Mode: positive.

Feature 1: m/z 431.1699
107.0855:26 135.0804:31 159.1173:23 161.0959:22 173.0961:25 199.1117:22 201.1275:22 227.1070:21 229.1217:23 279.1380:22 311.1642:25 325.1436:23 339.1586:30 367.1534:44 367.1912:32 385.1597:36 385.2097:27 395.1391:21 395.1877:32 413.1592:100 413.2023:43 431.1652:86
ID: Tentative composition C21H28NaO8+. This ion alone may not settle the call. Estimated probability 0.72. Retention 6.5 min.
Peaks:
  107.0855: C8H11+
  135.0804: C9H11O+
  159.1173: C12H15+
  161.0959: C11H13O+
  173.0961: C12H13O+
  199.1117: C14H15O+
  201.1275: C14H17O+
  227.1070: C15H15O2+
  229.1217: C15H17O2+
  279.1380: C19H19O2+
  311.1642: C20H23O3+
  325.1436: C20H21O4+
  339.1586: C21H23O4+
  431.1652: C21H28NaO8+ (precursor)

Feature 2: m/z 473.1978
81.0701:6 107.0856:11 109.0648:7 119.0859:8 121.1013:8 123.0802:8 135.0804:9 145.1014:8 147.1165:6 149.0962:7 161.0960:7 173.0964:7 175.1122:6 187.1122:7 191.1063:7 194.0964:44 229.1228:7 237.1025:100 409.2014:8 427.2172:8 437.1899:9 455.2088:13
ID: Tentative composition C30H25N4O2+. Estimated probability 0.60. Retention 7.0 min.
Peaks:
  81.0701: C6H9+
  107.0856: C8H11+
  109.0648: C7H9O+
  119.0859: C9H11+
  121.1013: C9H13+
  123.0802: C8H11O+
  135.0804: C9H11O+
  145.1014: C11H13+
  147.1165: C11H15+
  149.0962: C10H13O+
  161.0960: C11H13O+
  173.0964: C12H13O+
  175.1122: C12H15O+
  187.1122: C13H15O+
  191.1063: C12H15O2+
  194.0964: C14H12N+
  229.1228: C15H17O2+
  237.1025: C15H13N2O+

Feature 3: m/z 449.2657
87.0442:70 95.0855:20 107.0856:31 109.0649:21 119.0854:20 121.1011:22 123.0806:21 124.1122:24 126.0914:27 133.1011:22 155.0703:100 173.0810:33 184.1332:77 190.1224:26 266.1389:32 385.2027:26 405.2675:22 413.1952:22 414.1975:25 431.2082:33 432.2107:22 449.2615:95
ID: Tentative formulas, best first: C24H37N2O6+, score 0.09. Small ions: 173.0810 C8H13O4+, 155.0703 C8H11O3+, 133.1011 C10H13+, 126.0914 C7H12NO+, 124.1122 C8H14N+, 123.0806 C8H11O+, 121.1011 C9H13+, 119.0854 C9H11+, 109.0649 C7H9O+, 107.0856 C8H11+, 95.0855 C7H11+, 87.0442 C4H7O2+. Retention 7.2 min.

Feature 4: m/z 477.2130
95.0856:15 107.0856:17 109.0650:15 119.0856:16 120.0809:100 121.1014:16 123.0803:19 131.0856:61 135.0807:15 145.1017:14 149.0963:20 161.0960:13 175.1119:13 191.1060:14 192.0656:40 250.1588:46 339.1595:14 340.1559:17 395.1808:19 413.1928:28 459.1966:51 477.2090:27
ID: Small ions: 149.0963 C10H13O+, 145.1017 C11H13+, 135.0807 C9H11O+, 131.0856 C10H11+, 123.0803 C8H11O+, 121.1014 C9H13+, 120.0809 C8H10N+, 119.0856 C9H11+, 109.0650 C7H9O+, 107.0856 C8H11+, 95.0856 C7H11+. Commonly read as 120.0809 (phenylalanine immonium), though other structures fit. Retention 7.5 min.

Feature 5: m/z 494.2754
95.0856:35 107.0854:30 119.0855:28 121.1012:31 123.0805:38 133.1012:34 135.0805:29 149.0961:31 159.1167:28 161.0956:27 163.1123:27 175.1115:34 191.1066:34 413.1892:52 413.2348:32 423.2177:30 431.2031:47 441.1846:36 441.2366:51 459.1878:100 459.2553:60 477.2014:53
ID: Small ions: 163.1123 C11H15O+, 159.1167 C12H15+, 149.0961 C10H13O+, 135.0805 C9H11O+, 133.1012 C10H13+, 123.0805 C8H11O+, 121.1012 C9H13+, 119.0855 C9H11+, 107.0854 C8H11+, 95.0856 C7H11+. Retention 7.8 min.

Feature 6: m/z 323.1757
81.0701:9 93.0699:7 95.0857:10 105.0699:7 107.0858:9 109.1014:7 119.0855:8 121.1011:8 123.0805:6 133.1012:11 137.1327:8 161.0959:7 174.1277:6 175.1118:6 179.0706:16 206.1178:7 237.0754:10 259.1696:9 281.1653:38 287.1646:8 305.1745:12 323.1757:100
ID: Neutral losses: C2H2O to 281.1653. Small ions: 174.1277 C12H16N+, 137.1327 C10H17+, 133.1012 C10H13+, 123.0805 C8H11O+, 121.1011 C9H13+, 119.0855 C9H11+, 109.1014 C8H13+, 107.0858 C8H11+, 105.0699 C8H9+, 95.0857 C7H11+, 93.0699 C7H9+, 81.0701 C6H9+. Retention 8.2 min.

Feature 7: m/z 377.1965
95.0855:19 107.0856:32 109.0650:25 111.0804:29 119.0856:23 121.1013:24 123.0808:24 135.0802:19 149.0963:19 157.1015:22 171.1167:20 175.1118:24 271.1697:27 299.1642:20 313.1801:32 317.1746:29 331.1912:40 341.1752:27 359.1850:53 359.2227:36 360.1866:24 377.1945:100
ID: Ion C21H29O6+, likely [M+H]+ of C21H28O6; structure open. Likely class: Prenol lipids. Estimated probability 0.88. Retention 8.3 min.
Peaks:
  95.0855: C7H11+
  107.0856: C8H11+
  109.0650: C7H9O+
  111.0804: C7H11O+
  119.0856: C9H11+
  121.1013: C9H13+
  123.0808: C8H11O+
  135.0802: C9H11O+
  149.0963: C10H13O+
  157.1015: C12H13+
  171.1167: C13H15+
  175.1118: C12H15O+
  271.1697: C18H23O2+
  299.1642: C19H23O3+
  313.1801: C20H25O3+
  317.1746: C19H25O4+
  331.1912: C20H27O4+
  341.1752: C21H25O4+
  359.1850: C21H27O5+
  377.1945: C21H29O6+ (precursor)

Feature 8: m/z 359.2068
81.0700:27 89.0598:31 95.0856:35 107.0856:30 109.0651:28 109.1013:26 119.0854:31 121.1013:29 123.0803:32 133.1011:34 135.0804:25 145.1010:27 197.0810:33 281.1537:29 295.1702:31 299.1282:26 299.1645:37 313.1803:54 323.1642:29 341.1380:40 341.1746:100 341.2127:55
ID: Small ions: 145.1010 C11H13+, 135.0804 C9H11O+, 133.1011 C10H13+, 123.0803 C8H11O+, 121.1013 C9H13+, 119.0854 C9H11+, 109.1013 C8H13+, 109.0651 C7H9O+, 107.0856 C8H11+, 95.0856 C7H11+, 89.0598 C4H9O2+, 81.0700 C6H9+. Commonly read as 89.0598 (polyethylene glycol unit), though other structures fit. Retention 8.4 min.

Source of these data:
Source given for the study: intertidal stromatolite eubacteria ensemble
Instrument: Q Exactive
This injection: method: C18 reverse phase, positive ESI, Q Exactive; site: S1; material: pool water (dissolved organic matter); setting: stromatolite barrage pool
Title: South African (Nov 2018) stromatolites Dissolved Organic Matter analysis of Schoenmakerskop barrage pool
